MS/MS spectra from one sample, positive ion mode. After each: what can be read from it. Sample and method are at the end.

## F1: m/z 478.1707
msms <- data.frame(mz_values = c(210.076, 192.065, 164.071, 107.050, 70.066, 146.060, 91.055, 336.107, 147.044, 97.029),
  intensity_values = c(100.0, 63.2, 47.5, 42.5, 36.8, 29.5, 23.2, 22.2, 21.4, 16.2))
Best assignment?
Best ion formula, uncertain: C23H28NO10+. Collision energy 27.5.
Fragment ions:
- 70.066 C4H8N+
- 91.055 C7H7+
- 97.029 C5H5O2+
- 107.050 C7H7O+
- 146.060 C9H8NO+
- 147.044 C9H7O2+
- 164.071 C9H10NO2+
- 192.065 C10H10NO3+
- 210.076 C10H12NO4+

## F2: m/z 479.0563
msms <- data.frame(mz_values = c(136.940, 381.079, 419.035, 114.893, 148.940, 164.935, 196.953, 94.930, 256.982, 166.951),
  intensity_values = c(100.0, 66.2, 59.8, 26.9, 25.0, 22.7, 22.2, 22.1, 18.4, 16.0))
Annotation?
Reads as inorganic or metal-containing ion. Collision energy 27.5.

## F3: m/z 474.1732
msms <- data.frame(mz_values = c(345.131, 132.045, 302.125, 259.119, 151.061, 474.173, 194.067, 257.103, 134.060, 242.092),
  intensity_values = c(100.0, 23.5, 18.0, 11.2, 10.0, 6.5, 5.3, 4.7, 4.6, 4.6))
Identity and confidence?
[M+H]+ of C20H23N7O7, probably Folinic acid, Nc1nc(=O)c2c([nH]1)NCC(CNc1ccc(C(=O)NC(CCC(=O)O)C(=O)O)cc1)N2C=O. Collision energy 27.5.
Fragment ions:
- 132.045 C8H6NO+
- 134.060 C8H8NO+
- 242.092 C13H12N3O2+
- 345.131 C15H17N6O4+ (loss of C5H7NO3)
- 474.173 C20H24N7O7+ (precursor)
Chance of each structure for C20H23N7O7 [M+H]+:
- 0.71 Folinic acid, Nc1nc(=O)c2c([nH]1)NCC(CNc1ccc(C(=O)NC(CCC(=O)O)C(=O)O)cc1)N2C=O
- 0.29 something else

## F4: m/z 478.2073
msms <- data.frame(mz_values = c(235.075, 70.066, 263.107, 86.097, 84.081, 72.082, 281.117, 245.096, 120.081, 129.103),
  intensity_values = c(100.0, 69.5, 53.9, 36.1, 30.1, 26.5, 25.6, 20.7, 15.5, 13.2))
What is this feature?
Small ions: 129.103 C6H13N2O+, 120.081 C8H10N+, 86.097 C5H12N+, 84.081 C5H10N+. Commonly read as 120.081 (phenylalanine immonium), 84.081 (lysine or pipecolate immonium), though other structures fit. Collision energy 27.5.

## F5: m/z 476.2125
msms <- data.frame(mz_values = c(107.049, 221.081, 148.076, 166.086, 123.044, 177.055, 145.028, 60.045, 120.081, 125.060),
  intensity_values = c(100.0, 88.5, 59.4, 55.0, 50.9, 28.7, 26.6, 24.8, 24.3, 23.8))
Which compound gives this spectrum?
Best ion formula, uncertain: C21H34NO11+. Collision energy 27.5.
Fragment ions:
- 107.049 C7H7O+
- 123.044 C7H7O2+
- 125.060 C7H9O2+
- 145.028 C9H5O2+
- 166.086 C9H12NO2+
- 177.055 C10H9O3+
- 221.081 C12H13O4+

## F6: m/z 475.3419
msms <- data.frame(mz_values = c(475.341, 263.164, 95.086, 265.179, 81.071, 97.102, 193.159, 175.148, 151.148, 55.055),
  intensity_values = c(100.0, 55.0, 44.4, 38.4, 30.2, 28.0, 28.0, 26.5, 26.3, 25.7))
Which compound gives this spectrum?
Best ion formula, uncertain: C29H47O5+. Collision energy 27.5.
Fragment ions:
- 55.055 C4H7+
- 81.071 C6H9+
- 95.086 C7H11+
- 97.102 C7H13+
- 151.148 C11H19+
- 175.148 C13H19+
- 193.159 C13H21O+
- 263.164 C16H23O3+
- 475.341 C29H47O5+ (precursor)

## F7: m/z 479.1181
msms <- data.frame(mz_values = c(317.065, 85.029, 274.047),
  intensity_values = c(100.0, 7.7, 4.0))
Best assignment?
Ion formula C22H23O12+; adduct and structure open. Collision energy 27.5.

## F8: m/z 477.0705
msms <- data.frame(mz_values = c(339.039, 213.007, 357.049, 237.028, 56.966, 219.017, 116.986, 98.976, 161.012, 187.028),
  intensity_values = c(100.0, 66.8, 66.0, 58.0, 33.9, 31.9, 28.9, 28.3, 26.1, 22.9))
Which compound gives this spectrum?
Reads as metal adduct ion. Collision energy 27.5.

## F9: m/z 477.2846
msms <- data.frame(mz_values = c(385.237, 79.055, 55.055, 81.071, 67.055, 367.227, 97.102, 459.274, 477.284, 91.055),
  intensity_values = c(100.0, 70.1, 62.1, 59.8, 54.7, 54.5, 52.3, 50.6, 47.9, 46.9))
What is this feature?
Ion formula C27H41O7+; adduct and structure open. Collision energy 27.5.
Fragment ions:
- 55.055 C4H7+
- 67.055 C5H7+
- 79.055 C6H7+
- 81.071 C6H9+
- 91.055 C7H7+
- 97.102 C7H13+
- 477.284 C27H41O7+ (precursor)

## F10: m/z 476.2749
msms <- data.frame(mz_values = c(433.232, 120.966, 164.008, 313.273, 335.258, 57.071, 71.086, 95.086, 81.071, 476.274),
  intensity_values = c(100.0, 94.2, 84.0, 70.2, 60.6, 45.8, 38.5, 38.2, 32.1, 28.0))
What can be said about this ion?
Likely formula C21H44NO7P ([M+Na]+, ion C21H44NNaO7P+). Likely class: Glycerophospholipids. Collision energy 27.5.
Fragment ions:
- 57.071 C4H9+
- 71.086 C5H11+
- 81.071 C6H9+
- 95.086 C7H11+
- 164.008 C2H8NNaO4P+
- 335.258 C19H36NaO3+ (loss of C2H8NO4P)
- 433.232 C19H39NaO7P+ (loss of C2H5N)
- 476.274 C21H44NNaO7P+ (precursor)

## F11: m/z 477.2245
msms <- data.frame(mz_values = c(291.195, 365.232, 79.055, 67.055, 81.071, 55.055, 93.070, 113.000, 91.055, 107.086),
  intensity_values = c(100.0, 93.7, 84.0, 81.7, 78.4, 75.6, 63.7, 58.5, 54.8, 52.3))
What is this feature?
Small ions: 107.086 C8H11+, 93.070 C7H9+, 91.055 C7H7+, 81.071 C6H9+, 79.055 C6H7+. Commonly read as 91.055 (benzyl or tropylium), though other structures fit. Collision energy 27.5.

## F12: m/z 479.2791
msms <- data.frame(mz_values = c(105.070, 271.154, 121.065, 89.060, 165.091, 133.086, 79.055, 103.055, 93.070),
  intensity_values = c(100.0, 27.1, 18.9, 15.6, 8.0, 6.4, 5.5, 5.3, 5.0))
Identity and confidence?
Best ion formula, uncertain: C30H39O5+. Collision energy 27.5.
Fragment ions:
- 79.055 C6H7+
- 93.070 C7H9+
- 103.055 C8H7+
- 105.070 C8H9+
- 121.065 C8H9O+
- 165.091 C10H13O2+
- 271.154 C14H23O5+

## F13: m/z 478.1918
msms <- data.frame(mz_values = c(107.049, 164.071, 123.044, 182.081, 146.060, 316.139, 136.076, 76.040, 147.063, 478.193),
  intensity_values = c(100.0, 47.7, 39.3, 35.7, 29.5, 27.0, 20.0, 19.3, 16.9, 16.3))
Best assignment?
Best ion formula, uncertain: C20H32NO12+. Collision energy 27.5.
Fragment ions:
- 76.040 C2H6NO2+
- 107.049 C7H7O+
- 123.044 C7H7O2+
- 136.076 C8H10NO+
- 146.060 C9H8NO+
- 164.071 C9H10NO2+
- 182.081 C9H12NO3+
- 478.193 C20H32NO12+ (precursor)

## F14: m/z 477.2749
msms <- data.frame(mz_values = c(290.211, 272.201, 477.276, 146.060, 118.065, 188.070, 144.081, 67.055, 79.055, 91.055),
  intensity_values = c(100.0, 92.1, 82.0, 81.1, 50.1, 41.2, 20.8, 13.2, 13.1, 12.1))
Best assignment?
Best ion formula, uncertain: C29H37N2O4+. Collision energy 27.5.
Fragment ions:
- 67.055 C5H7+
- 79.055 C6H7+
- 91.055 C7H7+
- 118.065 C8H8N+
- 144.081 C10H10N+
- 146.060 C9H8NO+
- 188.070 C11H10NO2+
- 477.276 C29H37N2O4+ (precursor)

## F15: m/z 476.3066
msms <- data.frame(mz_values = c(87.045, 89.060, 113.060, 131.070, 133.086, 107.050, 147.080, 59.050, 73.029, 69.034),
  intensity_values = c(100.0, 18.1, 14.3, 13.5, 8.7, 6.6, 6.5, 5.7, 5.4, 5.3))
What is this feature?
[M+NH4]+ of C20H42O11, probably decaethylene glycol, OCCOCCOCCOCCOCCOCCOCCOCCOCCOCCO. Collision energy 27.5.
Fragment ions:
- 59.050 C3H7O+
- 69.034 C4H5O+
- 73.029 C3H5O2+
- 87.045 C4H7O2+
- 89.060 C4H9O2+ (piece *CCOCCO)
- 107.050 C7H7O+
- 113.060 C6H9O2+
- 131.070 C6H11O3+
- 133.086 C6H13O3+ (piece *CCOCCOCCO)
- 147.080 C10H11O+
Chance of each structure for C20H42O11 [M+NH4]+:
- 0.71 decaethylene glycol, OCCOCCOCCOCCOCCOCCOCCOCCOCCOCCO
- 0.03 COC(COCCOCCOCCOCCOCCOCCOCCOCCO)OC
- 0.26 something else

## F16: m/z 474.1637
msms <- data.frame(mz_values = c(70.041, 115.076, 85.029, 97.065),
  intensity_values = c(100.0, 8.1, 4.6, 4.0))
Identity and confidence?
Best ion formula, uncertain: C20H29ClN3O8+. Collision energy 27.5.
Fragment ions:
- 85.029 C4H5O2+
- 97.065 C6H9O+
- 115.076 C6H11O2+
Chance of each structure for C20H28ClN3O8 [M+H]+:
- 0.14 CC(C)(CO)C(OC1OC(CO)C(O)C(O)C1O)C(Oc1ccc(Cl)cc1)n1cncn1 (in silico)
- 0.07 CC(C)(COC1OC(CO)C(O)C(O)C1O)C(O)C(Oc1ccc(Cl)cc1)n1cncn1
- 0.79 something else

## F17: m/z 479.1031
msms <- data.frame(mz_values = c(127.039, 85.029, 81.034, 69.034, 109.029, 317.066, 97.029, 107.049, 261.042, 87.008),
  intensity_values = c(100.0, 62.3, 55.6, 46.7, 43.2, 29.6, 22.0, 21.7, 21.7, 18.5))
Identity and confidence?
Best ion formula, uncertain: C18H23O15+. Collision energy 27.5.
Fragment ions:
- 69.034 C4H5O+
- 81.034 C5H5O+
- 85.029 C4H5O2+
- 87.008 C3H3O3+
- 97.029 C5H5O2+
- 107.049 C7H7O+
- 109.029 C6H5O2+
- 127.039 C6H7O3+
- 317.066 C16H13O7+ (loss of C2H10O8)

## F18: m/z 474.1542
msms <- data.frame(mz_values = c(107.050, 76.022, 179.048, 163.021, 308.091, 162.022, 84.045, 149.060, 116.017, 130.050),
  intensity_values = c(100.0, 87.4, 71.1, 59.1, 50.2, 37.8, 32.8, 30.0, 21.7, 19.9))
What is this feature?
[M+H]+ of C19H27N3O9S; a weak lead is NC(CCC(=O)NC(CSC(CO)C(O)c1ccccc1O)C(=O)NCC(=O)O)C(=O)O or something close to it. Likely class: Carboxylic acids and derivatives. Collision energy 27.5.
Fragment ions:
- 76.022 C2H6NS+
- 84.045 C4H6NO+
- 107.050 C7H7O+
- 116.017 C4H6NOS+
- 130.050 C5H8NO3+
- 149.060 C9H9O2+
- 162.022 C5H8NO3S+
- 163.021 C9H7OS+
- 179.048 C5H11N2O3S+
- 308.091 C10H18N3O6S+ (loss of C9H10O3)
Chance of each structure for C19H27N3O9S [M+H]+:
- 0.65 NC(CCC(=O)NC(CSC(CO)C(O)c1ccccc1O)C(=O)NCC(=O)O)C(=O)O
- 0.35 something else

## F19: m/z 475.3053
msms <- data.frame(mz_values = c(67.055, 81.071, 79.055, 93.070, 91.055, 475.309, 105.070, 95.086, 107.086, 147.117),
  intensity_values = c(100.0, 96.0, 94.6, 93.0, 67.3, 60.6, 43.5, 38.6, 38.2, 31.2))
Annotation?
Best ion formula, uncertain: C28H43O6+. Collision energy 27.5.
Fragment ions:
- 67.055 C5H7+
- 79.055 C6H7+
- 81.071 C6H9+
- 91.055 C7H7+
- 93.070 C7H9+
- 95.086 C7H11+
- 105.070 C8H9+
- 107.086 C8H11+
- 147.117 C11H15+
- 475.309 C28H43O6+ (precursor)

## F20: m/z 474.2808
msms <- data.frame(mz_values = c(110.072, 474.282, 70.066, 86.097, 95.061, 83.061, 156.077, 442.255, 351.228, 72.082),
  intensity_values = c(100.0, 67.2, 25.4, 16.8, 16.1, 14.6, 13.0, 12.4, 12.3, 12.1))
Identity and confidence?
Precursor loses CH4O to 442.255. Formula candidates: C22H40N3O8+ (84% of fragment height). Top candidate: [M+H]+ of C22H39N3O8. Assuming C22H40N3O8+: peaks explained: 442.255 C21H36N3O7+, 351.228 C19H31N2O4+, 156.077 C6H10N3O2+, 110.072 C5H8N3+, 95.061 C5H7N2+, 86.097 C5H12N+, 83.061 C4H7N2+, 72.082 C4H10N+, 70.066 C4H8N+. Collision energy 27.5.

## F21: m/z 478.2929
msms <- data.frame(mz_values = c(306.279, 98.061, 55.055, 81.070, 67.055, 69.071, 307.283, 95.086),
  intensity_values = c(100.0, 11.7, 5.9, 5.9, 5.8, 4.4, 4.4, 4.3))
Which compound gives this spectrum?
[M+H]+ of C23H44NO7P; probably GP-NAE 18:2, CCCCCC=CCC=CCCCCCCCC(=O)NCCOP(=O)(O)OCC(O)CO or a near isomer. Collision energy 27.5.
Fragment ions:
- 55.055 C4H7+
- 67.055 C5H7+
- 69.071 C5H9+
- 81.070 C6H9+
- 95.086 C7H11+
- 98.061 C5H8NO+
- 306.279 C20H36NO+ (loss of C3H9O6P)
Chance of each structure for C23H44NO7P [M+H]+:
- 0.74 GP-NAE 18:2, CCCCCC=CCC=CCCCCCCCC(=O)NCCOP(=O)(O)OCC(O)CO
- 0.26 something else

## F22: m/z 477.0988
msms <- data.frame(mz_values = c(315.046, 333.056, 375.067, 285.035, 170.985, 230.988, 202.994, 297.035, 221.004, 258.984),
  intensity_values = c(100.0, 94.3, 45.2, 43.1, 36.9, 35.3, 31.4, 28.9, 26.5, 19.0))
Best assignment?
Precursor loses C6H10O5 to 315.046, C6H12O6 to 297.035. Formula candidates: C14H23N4NaO11P+ (96% of fragment height). Collision energy 27.5.

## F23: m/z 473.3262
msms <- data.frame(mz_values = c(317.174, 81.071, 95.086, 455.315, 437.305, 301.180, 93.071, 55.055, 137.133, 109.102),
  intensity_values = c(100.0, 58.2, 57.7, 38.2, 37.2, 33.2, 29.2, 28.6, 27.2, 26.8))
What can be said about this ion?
Ion formula C29H45O5+; adduct and structure open. Collision energy 27.5.
Fragment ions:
- 55.055 C4H7+
- 81.071 C6H9+
- 93.071 C7H9+
- 95.086 C7H11+
- 109.102 C8H13+
- 137.133 C10H17+
- 301.180 C19H25O3+ (loss of C10H20O2)
- 437.305 C29H41O3+ (loss of 2 H2O)

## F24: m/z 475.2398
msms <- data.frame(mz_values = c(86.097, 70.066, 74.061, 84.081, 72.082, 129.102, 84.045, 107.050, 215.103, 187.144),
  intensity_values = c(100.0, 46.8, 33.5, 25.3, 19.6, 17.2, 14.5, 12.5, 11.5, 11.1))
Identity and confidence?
Best ion formula, uncertain: C20H35N4O9+. The call may need more than this one scan. Collision energy 27.5.
Fragment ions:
- 70.066 C4H8N+
- 72.082 C4H10N+
- 74.061 C3H8NO+
- 84.045 C4H6NO+
- 84.081 C5H10N+
- 86.097 C5H12N+
- 107.050 C7H7O+
- 129.102 C6H13N2O+
- 187.144 C9H19N2O2+
- 215.103 C9H15N2O4+

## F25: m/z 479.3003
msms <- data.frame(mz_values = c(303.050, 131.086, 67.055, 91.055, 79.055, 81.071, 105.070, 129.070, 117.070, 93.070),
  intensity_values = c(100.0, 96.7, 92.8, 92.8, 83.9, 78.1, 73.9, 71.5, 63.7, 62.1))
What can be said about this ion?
Ion formula C27H43O7+; adduct and structure open. Collision energy 27.5.
Fragment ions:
- 67.055 C5H7+
- 79.055 C6H7+
- 81.071 C6H9+
- 91.055 C7H7+
- 93.070 C7H9+
- 105.070 C8H9+
- 117.070 C9H9+
- 129.070 C10H9+
- 131.086 C10H11+

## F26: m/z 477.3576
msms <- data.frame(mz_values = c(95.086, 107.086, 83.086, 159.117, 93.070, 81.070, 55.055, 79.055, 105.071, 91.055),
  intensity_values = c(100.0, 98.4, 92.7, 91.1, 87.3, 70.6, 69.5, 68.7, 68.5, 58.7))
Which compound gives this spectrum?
Best ion formula, uncertain: C29H49O5+. Collision energy 27.5.
Fragment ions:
- 55.055 C4H7+
- 79.055 C6H7+
- 81.070 C6H9+
- 83.086 C6H11+
- 91.055 C7H7+
- 93.070 C7H9+
- 95.086 C7H11+
- 105.071 C8H9+
- 107.086 C8H11+
- 159.117 C12H15+
Chance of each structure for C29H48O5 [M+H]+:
- 0.08 C=C(C(O)C(O)C(C)C1CCC2C3CC(=O)C4CC(O)C(O)CC4(C)C3CCC12C)C(C)(C)C
- 0.04 CCC(C(C)C)C1OC1C(C)C1CCC2C3COC(=O)C4CC(O)C(O)CC4(C)C3CCC12C
- 0.88 something else

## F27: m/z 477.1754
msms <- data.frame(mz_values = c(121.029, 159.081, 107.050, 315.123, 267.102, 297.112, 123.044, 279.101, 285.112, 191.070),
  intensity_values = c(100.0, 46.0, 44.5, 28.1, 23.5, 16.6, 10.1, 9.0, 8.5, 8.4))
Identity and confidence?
Likely formula C24H28O10 ([M+H]+, ion C24H29O10+). Likely class: Lignan glycosides. Collision energy 27.5.
Fragment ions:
- 107.050 C7H7O+
- 121.029 C7H5O2+
- 123.044 C7H7O2+
- 159.081 C11H11O+
- 191.070 C11H11O3+
- 267.102 C17H15O3+
- 285.112 C17H17O4+ (loss of C7H12O6)

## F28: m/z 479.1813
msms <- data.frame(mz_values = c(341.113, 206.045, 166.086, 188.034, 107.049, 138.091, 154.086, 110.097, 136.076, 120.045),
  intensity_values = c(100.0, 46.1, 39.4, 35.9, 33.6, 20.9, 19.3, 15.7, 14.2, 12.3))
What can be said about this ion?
Small ions: 154.086 C8H12NO2+, 138.091 C8H12NO+, 136.076 C8H10NO+, 110.097 C7H12N+, 107.049 C7H7O+. Collision energy 27.5.

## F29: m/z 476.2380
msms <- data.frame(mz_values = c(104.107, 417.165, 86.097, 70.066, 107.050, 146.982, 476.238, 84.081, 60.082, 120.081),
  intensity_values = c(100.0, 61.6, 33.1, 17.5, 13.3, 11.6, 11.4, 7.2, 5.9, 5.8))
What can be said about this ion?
Likely formula C20H40NO8P ([M+Na]+, ion C20H40NNaO8P+). Collision energy 27.5.
Fragment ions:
- 60.082 C3H10N+
- 70.066 C4H8N+
- 84.081 C5H10N+
- 86.097 C5H12N+
- 104.107 C5H14NO+
- 107.050 C7H7O+
- 120.081 C8H10N+
- 146.982 C2H5NaO4P+
- 417.165 C17H31NaO8P+ (loss of C3H9N)
- 476.238 C20H40NNaO8P+ (precursor)

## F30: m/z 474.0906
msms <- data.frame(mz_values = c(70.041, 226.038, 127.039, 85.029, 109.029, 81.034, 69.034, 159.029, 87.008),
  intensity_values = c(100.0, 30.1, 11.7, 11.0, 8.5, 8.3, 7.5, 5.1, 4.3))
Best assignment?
Small ions: 127.039 C6H7O3+, 109.029 C6H5O2+, 85.029 C4H5O2+, 81.034 C5H5O+. Collision energy 27.5.

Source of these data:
Organism listed for the study: Cucurbita moschata
Mass spectrometer: Q Exactive
Data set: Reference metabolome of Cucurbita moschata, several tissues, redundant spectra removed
